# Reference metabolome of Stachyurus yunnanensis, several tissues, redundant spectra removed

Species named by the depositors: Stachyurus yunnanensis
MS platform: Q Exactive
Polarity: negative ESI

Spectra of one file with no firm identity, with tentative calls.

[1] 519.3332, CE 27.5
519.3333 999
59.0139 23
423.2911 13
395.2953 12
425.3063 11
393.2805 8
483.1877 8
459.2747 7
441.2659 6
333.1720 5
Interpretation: Best ion formula, uncertain: C30H47O7-. Estimated probability 0.86.
Fragment ions: 59.0139 C2H3O2-; 333.1720 C19H25O5-; 393.2805 C27H37O2-; 395.2953 C27H39O2-; 423.2911 C28H39O3- (C2H8O4 lost); 425.3063 C28H41O3- (C2H6O4 lost); 441.2659 C27H37O5- (C3H10O2 lost); 459.2747 C27H39O6- (C3H8O lost); 519.3333 precursor

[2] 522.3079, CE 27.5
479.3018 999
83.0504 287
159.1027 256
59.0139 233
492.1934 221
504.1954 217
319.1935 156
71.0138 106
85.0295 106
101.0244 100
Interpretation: Precursor loses HNCO to 479.3018. Formula candidates: C28H44NO8- (70% of fragment height). The first would be C28H45NO8 as [M-H]-. Assuming C28H44NO8-: assigned ions: 479.3018 C27H43O7-, 159.1027 C8H15O3-, 101.0244 C4H5O3-, 85.0295 C4H5O2-, 83.0504 C5H7O-, 71.0138 C3H3O2-, 59.0139 C2H3O2-.

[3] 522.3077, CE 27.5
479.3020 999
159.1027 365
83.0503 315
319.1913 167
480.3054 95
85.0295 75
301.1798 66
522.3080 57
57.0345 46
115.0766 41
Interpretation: Precursor loses HNCO to 479.3020. Formula candidates: C28H44NO8- (74% of fragment height). The first would be C28H45NO8 as [M-H]-. Assuming C28H44NO8-: peaks explained: 479.3020 C27H43O7-, 319.1913 C19H27O4-, 159.1027 C8H15O3-, 115.0766 C6H11O2-, 85.0295 C4H5O2-, 83.0503 C5H7O-, 57.0345 C3H5O-.

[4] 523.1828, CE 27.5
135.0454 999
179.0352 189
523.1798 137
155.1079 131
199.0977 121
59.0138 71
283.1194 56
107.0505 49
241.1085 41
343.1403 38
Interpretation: Formula candidates: C25H31O12- (92% of fragment height); C26H35O7S2- (95% of fragment height). The first would be C25H32O12 as [M-H]-. Assuming C25H31O12-: fragments: 283.1194 C14H19O6-, 241.1085 C12H17O5-, 199.0977 C10H15O4-, 179.0352 C9H7O4-, 155.1079 C9H15O2-, 135.0454 C8H7O2-, 107.0505 C7H7O-, 59.0138 C2H3O2-.

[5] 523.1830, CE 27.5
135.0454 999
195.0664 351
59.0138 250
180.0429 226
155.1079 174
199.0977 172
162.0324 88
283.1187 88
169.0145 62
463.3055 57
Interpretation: Formula candidates: C25H31O12- (96% of fragment height); C26H35O7S2- (96% of fragment height). The first would be C25H32O12 as [M-H]-. Assuming C25H31O12-: fragments: 283.1187 C14H19O6-, 199.0977 C10H15O4-, 195.0664 C10H11O4-, 169.0145 C7H5O5-, 155.1079 C9H15O2-, 135.0454 C8H7O2-, 59.0138 C2H3O2-.

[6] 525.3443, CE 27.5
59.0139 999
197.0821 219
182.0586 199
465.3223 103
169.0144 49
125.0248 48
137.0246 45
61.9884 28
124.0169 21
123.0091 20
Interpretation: Best ion formula, uncertain: C29H49O8-. Estimated probability 0.57.
Fragment ions: 59.0139 C2H3O2-; 125.0248 C6H5O3-; 137.0246 C7H5O3-; 169.0144 C7H5O5-; 182.0586 C9H10O4-•; 197.0821 C10H13O4-; 465.3223 C27H45O6- (C2H4O2 lost)

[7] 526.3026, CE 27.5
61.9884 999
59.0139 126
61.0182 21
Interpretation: By mass alone: 59.0139 C2H3O2-. Formula candidates: C27H44NO9- (73% of fragment height); C28H48NO4S2- (80% of fragment height).

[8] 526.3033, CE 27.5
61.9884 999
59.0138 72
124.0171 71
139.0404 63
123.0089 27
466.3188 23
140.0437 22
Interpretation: By mass alone: 139.0404 C7H7O3-, 59.0138 C2H3O2-. Formula candidates: C27H44NO9- (86% of fragment height).

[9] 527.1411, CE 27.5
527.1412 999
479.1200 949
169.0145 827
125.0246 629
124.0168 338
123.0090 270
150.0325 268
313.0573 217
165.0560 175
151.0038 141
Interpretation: Tentatively COc1cc(C(O)C(CO)OC2OC(COC(=O)c3cc(O)c(O)c(O)c3)C(O)C(O)C2O)ccc1O or a related isomer (C23H28O14, [M-H]-). Estimated probability 0.51.
Fragment ions: 124.0168 C6H4O3-•; 125.0246 C6H5O3-; 150.0325 C8H6O3-•; 165.0560 C9H9O3-; 169.0145 C7H5O5-; 313.0573 C13H13O9-; 479.1200 C22H23O12- (CH4O2 lost); 527.1412 precursor

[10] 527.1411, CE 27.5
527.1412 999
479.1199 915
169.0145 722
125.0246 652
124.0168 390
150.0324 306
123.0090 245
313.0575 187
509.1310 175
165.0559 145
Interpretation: Tentatively COc1cc(C(O)C(CO)OC2OC(COC(=O)c3cc(O)c(O)c(O)c3)C(O)C(O)C2O)ccc1O or a related isomer (C23H28O14, [M-H]-). Estimated probability 0.51.
Fragment ions: 124.0168 C6H4O3-•; 125.0246 C6H5O3-; 150.0324 C8H6O3-•; 165.0559 C9H9O3-; 169.0145 C7H5O5-; 313.0575 C13H13O9-; 479.1199 C22H23O12- (CH4O2 lost); 509.1310 C23H25O13- (H2O lost); 527.1412 precursor

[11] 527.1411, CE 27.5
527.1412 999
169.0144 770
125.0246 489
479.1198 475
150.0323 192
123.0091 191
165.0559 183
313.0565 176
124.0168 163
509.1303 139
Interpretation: Tentatively COc1cc(C(O)C(CO)OC2OC(COC(=O)c3cc(O)c(O)c(O)c3)C(O)C(O)C2O)ccc1O or a related isomer (C23H28O14, [M-H]-). Estimated probability 0.51.
Fragment ions: 124.0168 C6H4O3-•; 125.0246 C6H5O3-; 150.0323 C8H6O3-•; 165.0559 C9H9O3-; 169.0144 C7H5O5-; 313.0565 C13H13O9-; 479.1198 C22H23O12- (CH4O2 lost); 509.1303 C23H25O13- (H2O lost); 527.1412 precursor

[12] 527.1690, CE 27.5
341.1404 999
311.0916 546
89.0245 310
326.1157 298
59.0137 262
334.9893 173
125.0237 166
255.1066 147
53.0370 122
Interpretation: Best ion formula, uncertain: C25H32ClO10-. Estimated probability 0.73.
Fragment ions: 59.0137 C2H3O2-; 89.0245 C3H5O3-; 125.0237 C6H5O3-; 311.0916 C12H20ClO7-; 326.1157 C19H18O5-•; 341.1404 C20H21O5-

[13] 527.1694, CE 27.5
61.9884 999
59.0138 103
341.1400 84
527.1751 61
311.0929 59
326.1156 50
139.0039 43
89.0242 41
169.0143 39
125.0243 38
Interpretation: By mass alone: 59.0138 C2H3O2-. Formula candidates: C23H31N2O10S- (94% of fragment height).

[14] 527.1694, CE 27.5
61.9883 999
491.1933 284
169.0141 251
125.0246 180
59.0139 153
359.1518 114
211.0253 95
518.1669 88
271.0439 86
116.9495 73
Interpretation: Precursor loses HCl to 491.1933. By mass alone: 125.0246 C6H5O3-, 59.0139 C2H3O2-.

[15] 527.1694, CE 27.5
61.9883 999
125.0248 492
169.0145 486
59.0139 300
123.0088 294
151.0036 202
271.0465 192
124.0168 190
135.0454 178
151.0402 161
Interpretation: By mass alone: 125.0248 C6H5O3-, 59.0139 C2H3O2-. Formula candidates: C23H31N2O10S- (96% of fragment height).

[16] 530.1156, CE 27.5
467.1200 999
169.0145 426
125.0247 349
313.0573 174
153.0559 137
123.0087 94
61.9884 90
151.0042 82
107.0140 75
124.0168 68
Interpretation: By mass alone: 153.0559 C8H9O3-, 125.0247 C6H5O3-.

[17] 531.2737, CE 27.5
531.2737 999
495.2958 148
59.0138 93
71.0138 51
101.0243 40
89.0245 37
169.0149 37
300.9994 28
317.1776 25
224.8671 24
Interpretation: Best ion formula, uncertain: C27H44ClO8-. Estimated probability 0.81.
Ranked candidates for C27H44O8 [M+Cl]-: CC1OC(OC2CCC3(C)C(CCC4C3CCC3(C)C(C(=O)CO)CCC43O)C2)C(O)C(O)C1O: 14%; CC(=O)C1CCC2(O)C3CCC4CC(OCC5OC(O)C(O)C(O)C5O)CCC4(C)C3CCC12C: 11%; something else: 75%
Fragment ions: 59.0138 C2H3O2-; 71.0138 C3H3O2-; 89.0245 C3H5O3-; 101.0243 C4H5O3-; 169.0149 C7H5O5-; 495.2958 C27H43O8- (HCl lost); 531.2737 precursor

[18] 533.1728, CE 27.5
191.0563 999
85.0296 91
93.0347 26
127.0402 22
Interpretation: Best ion formula, uncertain: C19H33O17-. Estimated probability 0.82.
Fragment ions: 85.0296 C4H5O2-; 191.0563 C7H11O6-

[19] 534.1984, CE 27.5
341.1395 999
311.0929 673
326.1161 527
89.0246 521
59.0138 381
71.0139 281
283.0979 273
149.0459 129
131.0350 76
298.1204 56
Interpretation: Best ion formula, uncertain: C26H32NO11-. Estimated probability 0.58.
Fragment ions: 59.0138 C2H3O2-; 71.0139 C3H3O2-; 89.0246 C3H5O3-; 131.0350 C5H7O4-; 149.0459 C5H9O5-; 283.0979 C17H15O4-; 311.0929 C18H15O5-; 326.1161 C19H18O5-•; 341.1395 C20H21O5-

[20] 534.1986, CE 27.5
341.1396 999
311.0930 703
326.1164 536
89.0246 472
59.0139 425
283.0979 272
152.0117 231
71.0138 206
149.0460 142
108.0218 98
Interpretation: Best ion formula, uncertain: C26H32NO11-. Estimated probability 0.58.
Fragment ions: 59.0139 C2H3O2-; 71.0138 C3H3O2-; 89.0246 C3H5O3-; 149.0460 C5H9O5-; 152.0117 C7H4O4-•; 283.0979 C17H15O4-; 311.0930 C18H15O5-; 326.1164 C19H18O5-•; 341.1396 C20H21O5-

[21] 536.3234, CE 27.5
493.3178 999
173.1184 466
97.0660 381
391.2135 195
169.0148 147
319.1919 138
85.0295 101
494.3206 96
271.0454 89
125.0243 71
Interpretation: Best ion formula, uncertain: C29H46NO8-. Estimated probability 0.67.
Fragment ions: 85.0295 C4H5O2-; 97.0660 C6H9O-; 125.0243 C6H5O3-; 169.0148 C7H5O5-; 173.1184 C9H17O3-; 271.0454 C11H11O8-; 319.1919 C19H27O4-; 391.2135 C22H31O6-; 493.3178 C28H45O7- (HNCO lost)

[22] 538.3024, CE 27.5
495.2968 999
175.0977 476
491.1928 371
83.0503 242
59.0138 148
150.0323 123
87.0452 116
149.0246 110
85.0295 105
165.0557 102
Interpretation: Precursor loses HNCO to 495.2968. By mass alone: 87.0452 C4H7O2-, 85.0295 C4H5O2-, 83.0503 C5H7O-, 59.0138 C2H3O2-.

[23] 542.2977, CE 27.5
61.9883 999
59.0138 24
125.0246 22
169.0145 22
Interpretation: Formula candidates: C27H44NO10- (100% of fragment height).

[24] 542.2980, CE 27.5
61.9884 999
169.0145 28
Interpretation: Formula candidates: C27H44NO10- (92% of fragment height).

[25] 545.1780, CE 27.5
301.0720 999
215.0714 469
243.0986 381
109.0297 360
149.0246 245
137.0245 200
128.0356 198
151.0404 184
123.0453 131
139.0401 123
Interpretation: Formula candidates: C26H29N2O11- (100% of fragment height). The first would be C26H30N2O11 as [M-H]-. Assuming C26H29N2O11-: fragments: 301.0720 C16H13O6-, 243.0986 C10H15N2O5-, 215.0714 C13H11O3-, 151.0404 C8H7O3-, 149.0246 C8H5O3-, 139.0401 C7H7O3-, 137.0245 C7H5O3-, 128.0356 C5H6NO3-, 123.0453 C7H7O2-, 109.0297 C6H5O2-.

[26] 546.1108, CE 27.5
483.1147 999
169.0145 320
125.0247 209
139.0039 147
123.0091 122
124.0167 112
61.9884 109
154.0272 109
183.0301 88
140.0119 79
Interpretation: Best ion formula, uncertain: C21H24NO16-. Estimated probability 0.51.
Fragment ions: 124.0167 C6H4O3-•; 125.0247 C6H5O3-; 154.0272 C7H6O4-•; 169.0145 C7H5O5-; 183.0301 C8H7O5-

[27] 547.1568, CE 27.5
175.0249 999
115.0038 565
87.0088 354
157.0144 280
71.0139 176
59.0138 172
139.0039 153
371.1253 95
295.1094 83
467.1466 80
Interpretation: Best ion formula, uncertain: C25H27N2O12-. Estimated probability 0.71.
Fragment ions: 59.0138 C2H3O2-; 71.0139 C3H3O2-; 87.0088 C3H3O3-; 115.0038 C4H3O4-; 157.0144 C6H5O5-; 175.0249 C6H7O6-; 295.1094 C17H15N2O3-; 371.1253 C19H19N2O6-; 467.1466 C24H23N2O8- (CH4O4 lost)

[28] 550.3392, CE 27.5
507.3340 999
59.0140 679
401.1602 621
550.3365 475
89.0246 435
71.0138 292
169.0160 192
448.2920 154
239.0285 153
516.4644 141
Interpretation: Precursor loses HNCO to 507.3340. By mass alone: 89.0246 C3H5O3-, 71.0138 C3H3O2-, 59.0140 C2H3O2-. Often a marker: 89.0246 (lactate); isomers are possible.

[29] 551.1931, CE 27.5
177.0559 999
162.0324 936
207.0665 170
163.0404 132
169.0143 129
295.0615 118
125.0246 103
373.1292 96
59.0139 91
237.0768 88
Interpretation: Formula candidates: C30H31O10- (97% of fragment height). The first would be C30H32O10 as [M-H]-. Assuming C30H31O10-: main product ions: 373.1292 C20H21O7-, 295.0615 C17H11O5-, 237.0768 C12H13O5-, 207.0665 C11H11O4-, 177.0559 C10H9O3-, 169.0143 C7H5O5-, 163.0404 C9H7O3-, 125.0246 C6H5O3-, 59.0139 C2H3O2-.

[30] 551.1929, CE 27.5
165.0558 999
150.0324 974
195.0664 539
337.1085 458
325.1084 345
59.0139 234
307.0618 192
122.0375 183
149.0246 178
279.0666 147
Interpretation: Formula candidates: C30H31O10- (97% of fragment height). The first would be C30H32O10 as [M-H]-. Assuming C30H31O10-: peaks explained: 337.1085 C20H17O5-, 325.1084 C19H17O5-, 307.0618 C18H11O5-, 279.0666 C17H11O4-, 195.0664 C10H11O4-, 165.0558 C9H9O3-, 149.0246 C8H5O3-, 59.0139 C2H3O2-.

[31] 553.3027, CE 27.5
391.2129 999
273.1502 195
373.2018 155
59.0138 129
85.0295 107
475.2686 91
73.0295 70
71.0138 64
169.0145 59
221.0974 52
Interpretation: Best ion formula, uncertain: C29H45O10-. Estimated probability 0.86.
Fragment ions: 59.0138 C2H3O2-; 71.0138 C3H3O2-; 73.0295 C3H5O2-; 85.0295 C4H5O2-; 169.0145 C7H5O5-; 221.0974 C16H13O-; 273.1502 C17H21O3-; 373.2018 C22H29O5-; 391.2129 C22H31O6-

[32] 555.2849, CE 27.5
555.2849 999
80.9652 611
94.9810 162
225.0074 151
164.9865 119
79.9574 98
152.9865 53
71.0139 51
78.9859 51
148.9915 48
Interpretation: Tentatively the lipid SQMG 16:0 (C25H48O11S, [M-H]-). Estimated probability 0.62.
Fragment ions: 71.0139 C3H3O2-; 78.9859 CH3O2S-; 80.9652 HO3S-; 94.9810 CH3O3S-; 148.9915 C4H5O4S-; 152.9865 C3H5O5S-; 164.9865 C4H5O5S-; 225.0074 C6H9O7S-; 555.2849 precursor

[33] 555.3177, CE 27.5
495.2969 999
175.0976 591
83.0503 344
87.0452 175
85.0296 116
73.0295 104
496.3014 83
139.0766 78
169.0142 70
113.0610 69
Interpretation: [M+CH3COO]- of C27H44O8; probably 20,26-dihydroxyecdysone, CC(O)(CO)CCC(O)C(C)(O)C1CCC2(O)C3=CC(=O)C4CC(O)C(O)CC4(C)C3CCC12C or a near isomer. Likely class: Steroids and steroid derivatives. Estimated probability 0.75.
Fragment ions: 73.0295 C3H5O2-; 83.0503 C5H7O-; 85.0296 C4H5O2-; 87.0452 C4H7O2-; 113.0610 C6H9O2-; 139.0766 C8H11O2-; 169.0142 C7H5O5-; 175.0976 C8H15O4-; 495.2969 C27H43O8- (C2H4O2 lost)

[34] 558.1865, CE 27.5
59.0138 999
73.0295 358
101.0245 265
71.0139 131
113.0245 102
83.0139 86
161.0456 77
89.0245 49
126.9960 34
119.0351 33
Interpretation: By mass alone: 113.0245 C5H5O3-, 101.0245 C4H5O3-, 83.0139 C4H3O2-, 73.0295 C3H5O2-, 71.0139 C3H3O2-, 59.0138 C2H3O2-.
